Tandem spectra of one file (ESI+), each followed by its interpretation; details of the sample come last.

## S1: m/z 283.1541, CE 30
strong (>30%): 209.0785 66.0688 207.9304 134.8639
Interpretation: Ion formula probably C15H23O5+. Another ion of the same compound would help confirm this. Much of the strong signal is not assigned to this ion. The spectrum may be mixed. RT 6.2 min.

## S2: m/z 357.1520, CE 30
strong (>30%): 209.0785 [C9H14NaO4+] 137.0571 [C6H10NaO2+] 59.0604 283.1123 123.0422 [C5H8NaO2+] 154.9435 165.8615
Interpretation: Ion formula probably C15H26NaO8+. A better scan would help confirm this. Estimated probability 0.70. The spectrum may be mixed. RT 6.3 min.

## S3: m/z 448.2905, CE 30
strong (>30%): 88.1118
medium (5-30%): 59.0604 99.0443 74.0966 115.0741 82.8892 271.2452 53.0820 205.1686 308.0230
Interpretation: Low-mass fragments fit 99.0443 C5H7O2+, 88.1118 C5H14N+, 74.0966 C4H12N+, 59.0604 C2H7N2+. RT 6.3 min.

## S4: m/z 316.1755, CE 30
strong (>30%): 88.1121 [C5H14N+] 111.0443 [C6H7O2+] 102.0912 [C5H12NO+] 254.3115
Interpretation: Ion formula probably C15H26NO6+. A better scan would help confirm this. Estimated probability 0.88. The spectrum may be mixed. RT 6.3 min.

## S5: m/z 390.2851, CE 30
strong (>30%): 149.0231 [C8H5O3+]
medium (5-30%): 88.1121 [C5H14N+] 167.0339 [C8H7O4+] 57.0698 [C4H9+] 71.0854 [C5H11+] 59.0603 123.0808 [C8H11O+] 74.0963 [C4H12N+]
weak (<5%): 191.0172 247.7246 122.9616
Interpretation: Ion formula probably C20H40NO6+. Another ion of the same compound would help confirm this. Estimated probability 0.78. The spectrum may be mixed. RT 6.3 min.

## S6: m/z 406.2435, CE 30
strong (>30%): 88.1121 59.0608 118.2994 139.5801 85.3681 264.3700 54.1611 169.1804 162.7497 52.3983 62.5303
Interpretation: Ion formula probably C19H36NO8+. A better scan would help confirm this. Much of the strong signal is not assigned to this ion. RT 6.3 min.

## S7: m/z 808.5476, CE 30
strong (>30%): 184.0732
medium (5-30%): 625.4796
weak (<5%): 749.4785 86.0967 [C5H12N+] 184.0521 808.5463 [precursor] 505.0881 251.8464 247.0271 126.9781 219.8993 185.0777
Interpretation: Ion formula probably C43H80NNaO9P+. Another ion of the same compound would help confirm this. Estimated probability 0.77. RT 6.3 min.

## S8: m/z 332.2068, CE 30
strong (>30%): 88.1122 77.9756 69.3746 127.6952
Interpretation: Ion formula probably C16H30NO6+. A better scan would help confirm this. Much of the strong signal is not assigned to this ion. RT 6.3 min.

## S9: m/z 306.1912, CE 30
strong (>30%): 113.0593 [C6H9O2+] 72.5222 64.5997
Interpretation: Ion formula C14H28NO6+; adduct and structure open. A better scan would help confirm this. Estimated probability 0.91. RT 6.3 min.

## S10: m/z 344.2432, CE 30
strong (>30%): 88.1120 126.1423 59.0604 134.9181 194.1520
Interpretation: Ion formula probably C18H34NO5+. A better scan would help confirm this. The spectrum may be mixed. RT 6.2 min.

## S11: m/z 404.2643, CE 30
strong (>30%): 88.1120 [C5H14N+] 59.0604
medium (5-30%): 115.0746 [C6H11O2+] 137.3510 137.2549 69.4050
Interpretation: Ion formula probably C20H38NO7+. A better scan would help confirm this. Estimated probability 0.87. RT 6.3 min.

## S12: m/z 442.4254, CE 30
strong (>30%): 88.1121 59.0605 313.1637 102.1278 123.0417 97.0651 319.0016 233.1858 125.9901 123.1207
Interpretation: Ion formula probably C27H56NO3+. Much of the strong signal is not assigned to this ion. The spectrum may be mixed. RT 6.3 min.

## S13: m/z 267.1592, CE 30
strong (>30%): 123.0802 [C8H11O+] 169.0861 [C9H13O3+ (C6H10O lost)] 232.1025 98.9831 159.1900
Interpretation: Ion formula probably C15H23O4+. Estimated probability 0.72. The spectrum may be mixed. RT 6.3 min.

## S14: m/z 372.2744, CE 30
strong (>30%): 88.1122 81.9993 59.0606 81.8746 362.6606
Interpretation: Ion formula probably C20H38NO5+. A better scan would help confirm this. Much of the strong signal is not assigned to this ion. The spectrum may be mixed. RT 6.2 min.

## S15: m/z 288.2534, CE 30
strong (>30%): 106.0861 [C4H12NO2+]
medium (5-30%): 88.0755 [C4H10NO+] 227.2009 [C14H27O2+ (C2H7NO lost)] 171.6530 86.6671
Interpretation: [M+H]+ of C16H33NO3: Lauryl diethanolamide, CCCCCCCCCCCC(=O)N(CCO)CCO, or an isomer much like it. Likely class: Fatty Acyls. Estimated probability 0.99. The spectrum may be mixed. RT 6.3 min.
Possible structures for C16H33NO3 [M+H]+ (probability): Lauryl diethanolamide, CCCCCCCCCCCC(=O)N(CCO)CCO (16%); something else (84%)

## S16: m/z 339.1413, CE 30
strong (>30%): 339.1408 [precursor] 256.2639 209.0788 [C9H14NaO4+] 123.0811 [C8H11O+] 233.9605
Interpretation: Ion formula probably C15H24NaO7+. Another ion of the same compound would help confirm this. Estimated probability 0.89. The spectrum may be mixed. RT 6.2 min.

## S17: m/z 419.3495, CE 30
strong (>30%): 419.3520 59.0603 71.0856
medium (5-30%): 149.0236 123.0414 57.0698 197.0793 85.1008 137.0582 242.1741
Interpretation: Low-mass fragments fit 85.1008 C6H13+, 71.0856 C5H11+, 59.0603 C2H7N2+, 57.0698 C4H9+. The spectrum may be mixed. RT 6.3 min.

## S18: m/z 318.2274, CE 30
strong (>30%): 101.0597 [C5H9O2+] 99.0439 [C5H7O2+] 97.0644 [C6H9O+] 113.0597 [C6H9O2+] 123.0808 [C8H11O+] 115.0751 [C6H11O2+] 137.0967 [C9H13O+] 252.1221 69.0701 [C5H9+]
Interpretation: Ion formula probably C16H32NO5+. Estimated probability 0.83. The spectrum may be mixed. RT 6.2 min.

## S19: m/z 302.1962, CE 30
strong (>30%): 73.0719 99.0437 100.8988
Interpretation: Ion formula C15H28NO5+; adduct and structure open. A better scan would help confirm this. RT 6.3 min.

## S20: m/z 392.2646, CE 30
strong (>30%): 149.0232 [C8H5O3+] 150.0265
medium (5-30%): 88.1116 [C5H14N+] 57.0698 [C4H9+] 71.0855 [C5H11+] 167.0340 [C8H7O4+] 113.0595 [C6H9O2+] 97.0647 [C6H9O+] 115.0755 [C6H11O2+] 74.0963 [C4H12N+] 99.0442 [C5H7O2+] 320.2520 168.0362
weak (<5%): 247.8934 157.0287 320.2980
Interpretation: Ion formula probably C19H38NO7+. Another ion of the same compound would help confirm this. Estimated probability 0.59. The spectrum may be mixed. RT 6.3 min.

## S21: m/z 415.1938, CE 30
strong (>30%): 119.0853 [C9H11+] 59.0604
medium (5-30%): 88.1121 71.0322
Interpretation: Ion formula probably C18H32NaO9+. Another ion of the same compound would help confirm this. Estimated probability 0.66. The spectrum may be mixed. RT 6.3 min.

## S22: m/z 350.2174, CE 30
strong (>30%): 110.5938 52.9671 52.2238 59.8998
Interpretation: Ion formula probably C16H32NO7+. Another ion of the same compound would help confirm this. Much of the strong signal is not assigned to this ion. RT 6.3 min.

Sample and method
Source: Caenorhabditis elegans
Mass spectrometer: Thermo Orbitrap ID-X Tribrid
Study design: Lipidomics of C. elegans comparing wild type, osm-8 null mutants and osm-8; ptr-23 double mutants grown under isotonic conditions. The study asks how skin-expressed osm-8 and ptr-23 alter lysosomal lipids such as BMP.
Method: positive mode lipidomics, C18
Material: whole worms (day 1 adults)
Medium: NGM plates with OP50, 51 mM NaCl
Time: day 1 adult
Genotype: osm-8(dr170) mutant
Project: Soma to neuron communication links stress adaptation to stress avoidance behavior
